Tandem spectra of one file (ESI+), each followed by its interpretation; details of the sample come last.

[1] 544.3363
strong (>30%): 104.1079 [C5H14NO+] 485.2644 [C23H43NaO7P+ (loss of C3H9N)] 544.3376 [C26H52NNaO7P+ (precursor)]
medium (5-30%): 86.0977 [C5H12N+] 146.9822 [C2H5NaO4P+] 184.0734 339.2910 [C21H39O3+] 486.2669 541.3331 541.8311 542.3303
weak (<5%): 125.0021 185.0775 240.1043 258.1138 339.2226 475.2106 486.1846 487.2753 498.5082 504.3454 541.7582
-> Ion C26H52NNaO7P+, likely [M+Na]+ of C26H52NO7P; structure open. (p = 0.95). Retention time: 504 s.

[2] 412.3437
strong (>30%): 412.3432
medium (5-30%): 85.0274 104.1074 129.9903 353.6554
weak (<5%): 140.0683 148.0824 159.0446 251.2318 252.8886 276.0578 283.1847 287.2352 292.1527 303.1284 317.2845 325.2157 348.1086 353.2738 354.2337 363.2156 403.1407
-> Best ion formula, uncertain: C24H46NO4+. A better scan would help confirm this. Retention time: 504 s.

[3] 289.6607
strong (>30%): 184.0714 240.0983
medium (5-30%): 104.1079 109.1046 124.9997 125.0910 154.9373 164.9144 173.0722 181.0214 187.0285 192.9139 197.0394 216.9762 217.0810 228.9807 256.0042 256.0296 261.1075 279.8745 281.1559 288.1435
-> Not annotated. Retention time: 506 s.

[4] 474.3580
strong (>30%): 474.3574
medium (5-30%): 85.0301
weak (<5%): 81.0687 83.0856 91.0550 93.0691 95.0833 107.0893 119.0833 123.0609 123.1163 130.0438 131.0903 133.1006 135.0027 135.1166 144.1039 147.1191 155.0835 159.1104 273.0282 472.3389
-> Best ion formula, uncertain: C29H48NO4+. Retention time: 507 s.

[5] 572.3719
strong (>30%): 184.0744 [C5H15NO4P+] 572.3715 [C30H55NO7P+ (precursor)]
medium (5-30%): 185.0776 570.3523
weak (<5%): 86.0965 88.0391 155.0082 186.0817 389.3127 520.3312 570.2875
-> Ion C30H55NO7P+, likely [M+H]+ of C30H54NO7P; structure open. A better scan would help confirm this. (p = 0.76). Retention time: 508 s.

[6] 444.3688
strong (>30%): 444.3688 [C25H50NO5+ (precursor)]
medium (5-30%): 85.0293 [C4H5O2+] 145.0502 [C6H9O4+]
weak (<5%): 81.0160 97.1030 103.9676 118.0882 121.9067 140.0664 145.9919 204.1231 [C9H18NO4+] 216.9762 285.9096 289.9716 297.8795 326.1264 357.2310 367.2837 [C22H39O4+ (loss of C3H11NO)] 372.9369 402.1779 425.3460 442.3618
-> Best ion formula, uncertain: C25H50NO5+. Class: Fatty Acyls. (p = 0.56). Retention time: 509 s.

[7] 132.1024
strong (>30%): 86.0969 [C5H12N+ (loss of CH2O2)] 132.1020 [C6H14NO2+ (precursor)]
medium (5-30%): 105.0711 111.0204
weak (<5%): 87.1014 87.9751 97.0103 110.9795 115.9654 121.9696
-> Ion C6H14NO2+, likely [M+H]+ of C6H13NO2; structure open. A better scan would help confirm this. (p = 0.92). Retention time: 520 s.
Ranked candidates for C6H13NO2 [M+H]+: Leucine, CC(C)CC(N)C(=O)O, p=42%; Isoleucine, CCC(C)C(N)C(=O)O, p=8%; none of these, p=50%

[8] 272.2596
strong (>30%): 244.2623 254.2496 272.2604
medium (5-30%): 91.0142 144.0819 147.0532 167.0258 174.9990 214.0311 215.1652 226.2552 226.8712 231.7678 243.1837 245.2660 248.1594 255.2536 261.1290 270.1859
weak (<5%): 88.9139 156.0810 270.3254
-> Best ion formula, uncertain: C16H34NO2+. Retention time: 522 s.

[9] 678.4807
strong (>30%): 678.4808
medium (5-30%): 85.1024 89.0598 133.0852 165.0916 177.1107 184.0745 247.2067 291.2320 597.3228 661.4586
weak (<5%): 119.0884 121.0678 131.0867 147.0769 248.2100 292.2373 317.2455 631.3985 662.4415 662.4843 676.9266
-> By mass alone: 147.0769 C5H11N2O3+, 131.0867 C10H11+, 89.0598 C4H9O2+, 85.1024 C6H13+. Possible markers: 89.0598 (polyethylene glycol unit). Retention time: 535 s.

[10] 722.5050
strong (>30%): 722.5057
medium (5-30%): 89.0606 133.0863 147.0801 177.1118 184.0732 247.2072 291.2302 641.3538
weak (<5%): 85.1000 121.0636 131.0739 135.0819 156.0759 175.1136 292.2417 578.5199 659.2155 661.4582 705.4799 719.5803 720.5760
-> Losses from the precursor: NH3 to 705.4799. By mass alone: 135.0819 C9H11O+, 89.0606 C4H9O2+. Possible markers: 89.0606 (polyethylene glycol unit). Retention time: 535 s.

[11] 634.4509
strong (>30%): 634.4512 [C33H64NO10+ (precursor)]
medium (5-30%): 89.0616 121.0673 133.0880 165.0926 [C10H13O2+] 247.2064 [C17H27O+] 291.2332 [C19H31O2+] 292.2422 [C19H32O2+•] 617.4272 [C33H61O10+ (loss of NH3)] 618.4232 [C32H60NO10+ (loss of CH4)]
weak (<5%): 119.0841 149.1026 175.1009 184.0740 [C9H12O4+•] 221.1373 248.2147 [C17H28O+•] 265.1649 [C12H25O6+] 287.1480 477.2275 501.3416 [C27H49O8+] 536.2115 553.2989
-> Best ion formula, uncertain: C33H64NO10+. (p = 0.88). Retention time: 535 s.

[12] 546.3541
strong (>30%): 104.1079 [C5H14NO+] 487.2817 [C23H45NaO7P+ (loss of C3H9N)] 543.3455 546.3532 [C26H54NNaO7P+ (precursor)]
medium (5-30%): 146.9821 [C2H5NaO4P+] 341.3060 [C21H41O3+] 488.2870 543.8482 544.3485
weak (<5%): 86.0977 [C5H12N+] 162.9492 184.0734 216.9800 342.3094 489.2900 495.2468 506.3591 507.3621 525.3743 529.3673 530.3728 544.8522
-> Probably LPC 18:0, C26H54NO7P, as [M+Na]+. (p = 0.85). Retention time: 541 s.

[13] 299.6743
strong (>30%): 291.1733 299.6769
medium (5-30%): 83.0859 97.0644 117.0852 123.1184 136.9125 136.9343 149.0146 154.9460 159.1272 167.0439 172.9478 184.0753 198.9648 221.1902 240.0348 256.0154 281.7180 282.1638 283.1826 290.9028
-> By mass alone: 83.0859 C6H11+. Retention time: 543 s.

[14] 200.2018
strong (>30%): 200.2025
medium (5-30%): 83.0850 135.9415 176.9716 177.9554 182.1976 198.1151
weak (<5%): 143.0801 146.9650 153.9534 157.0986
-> Best ion formula, uncertain: C12H26NO+. A better scan would help confirm this. Retention time: 546 s.

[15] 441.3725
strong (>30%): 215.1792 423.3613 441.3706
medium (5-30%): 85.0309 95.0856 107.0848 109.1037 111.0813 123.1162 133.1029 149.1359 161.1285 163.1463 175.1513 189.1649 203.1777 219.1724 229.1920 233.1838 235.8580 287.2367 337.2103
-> Losses from the precursor: H2O to 423.3613. By mass alone: 111.0813 C7H11O+, 95.0856 C7H11+. Retention time: 550 s.

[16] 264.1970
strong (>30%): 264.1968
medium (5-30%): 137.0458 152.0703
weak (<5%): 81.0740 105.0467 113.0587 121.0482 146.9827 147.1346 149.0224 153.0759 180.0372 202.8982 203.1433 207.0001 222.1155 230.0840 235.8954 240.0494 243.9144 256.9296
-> Best ion formula, uncertain: C16H26NO2+. A better scan would help confirm this. Retention time: 555 s.

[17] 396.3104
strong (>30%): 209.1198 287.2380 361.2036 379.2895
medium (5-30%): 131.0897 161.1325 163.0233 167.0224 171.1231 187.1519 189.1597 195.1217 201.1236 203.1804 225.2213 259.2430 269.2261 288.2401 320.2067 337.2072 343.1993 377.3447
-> Best ion formula, uncertain: C23H42NO4+. Much of the strong signal is not assigned to this ion. Retention time: 573 s.

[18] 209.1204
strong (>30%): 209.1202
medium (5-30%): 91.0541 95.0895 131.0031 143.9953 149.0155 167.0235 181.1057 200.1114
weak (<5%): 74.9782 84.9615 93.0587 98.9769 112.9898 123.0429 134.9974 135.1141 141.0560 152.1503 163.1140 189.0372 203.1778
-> Losses from the precursor: CH2O2 to 163.1140. By mass alone: 141.0560 C7H9O3+. Retention time: 574 s.

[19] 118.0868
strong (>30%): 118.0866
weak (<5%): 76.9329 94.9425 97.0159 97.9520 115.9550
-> Best ion formula, uncertain: C5H12NO2+. Retention time: 586 s.

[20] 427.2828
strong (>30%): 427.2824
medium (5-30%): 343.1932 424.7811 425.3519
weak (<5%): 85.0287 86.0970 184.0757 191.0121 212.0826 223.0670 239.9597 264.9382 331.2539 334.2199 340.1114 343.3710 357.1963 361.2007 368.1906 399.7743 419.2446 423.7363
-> By mass alone: 86.0970 C5H12N+, 85.0287 C4H5O2+. Retention time: 599 s.

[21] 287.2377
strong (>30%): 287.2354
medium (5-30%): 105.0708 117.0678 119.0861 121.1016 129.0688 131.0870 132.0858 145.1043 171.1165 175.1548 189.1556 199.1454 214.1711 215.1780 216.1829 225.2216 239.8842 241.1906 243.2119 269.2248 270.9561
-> By mass alone: 121.1016 C9H13+, 119.0861 C9H11+, 105.0708 C8H9+. Retention time: 607 s.

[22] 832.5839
strong (>30%): 146.9817 [C2H5NaO4P+] 184.0731 649.5240 [C43H69O4+] 832.5834 [C46H84NNaO8P+ (precursor)]
medium (5-30%): 86.0951 185.0782 650.5192 651.5284 773.5065 774.5090 [C42H74NNaO8P+ (loss of C4H10)] 775.5043 830.5640
weak (<5%): 341.2950 371.7628 380.7801 539.3749 576.3124 627.5326 [C39H72NaO4+] 628.5411 [C35H76NNaO4P+] 647.5005 652.5411 [C37H76NNaO4P+] 829.5450
-> Best ion formula, uncertain: C46H84NNaO8P+. Class: Glycerophospholipids. (p = 0.61). Retention time: 611 s.

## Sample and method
Sample origin: Mus musculus
Instrument: maXis
This injection: material: placenta; treatment: Streptococcus with PIC
Study: CalTech murine model autism study
